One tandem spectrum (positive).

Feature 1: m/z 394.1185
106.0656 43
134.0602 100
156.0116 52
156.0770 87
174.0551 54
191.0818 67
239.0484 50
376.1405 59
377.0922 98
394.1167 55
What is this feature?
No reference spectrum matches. Formula candidates: C16H20N5O5S+ (score 0.28, explains 86%). Precursor loses NH3 to 377.0922. Low-mass fragments fit 156.0770 C6H10N3O2+, 106.0656 C7H8N+. Observed at 2.6 min.

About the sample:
Sample origin: Bacillus subtilis
Treatment: sulfadimethoxine
Project: ChemProp2-Xenobiotic Metabolism
Keywords: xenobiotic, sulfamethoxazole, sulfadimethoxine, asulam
